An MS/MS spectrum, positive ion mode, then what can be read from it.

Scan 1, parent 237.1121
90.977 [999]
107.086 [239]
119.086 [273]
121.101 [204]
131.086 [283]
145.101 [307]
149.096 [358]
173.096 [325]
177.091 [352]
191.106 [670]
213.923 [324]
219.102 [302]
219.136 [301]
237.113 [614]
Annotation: C13H17O4+; most likely C13H16O4 as [M+H]+. No structure assigned. Confidence 0.72. Retention 29 s.
Assigned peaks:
  237.113 precursor
  219.102 C13H15O3+ (loss of H2O)
  191.106 C12H15O2+ (loss of CH2O2)
  177.091 C11H13O2+ (loss of C2H4O2)
  173.096 C12H13O+ (loss of CH2O2 + H2O)
  149.096 C10H13O+ (loss of C3H4O3)
  145.101 C11H13+ (loss of C2H4O4)
  131.086 C10H11+
  121.101 C9H13+
  119.086 C9H11+
  107.086 C8H11+
Structure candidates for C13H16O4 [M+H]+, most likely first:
  CC1(C)CC(=O)C2=C(C1)OC1OC(=O)CC21C 8%
  CC12CCC(=O)C(CCC(=O)O)=C1CCC2=O 6%
  CC(C(=O)O)C1=C2CCC(=O)C2(C)CCC1=O 6%
  CC1(C)CCC(=O)C2=C1C(=O)C(CC(=O)O)C2 6%
  not listed 74%

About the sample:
Acquired on: Q Exactive
Run type: blank
Data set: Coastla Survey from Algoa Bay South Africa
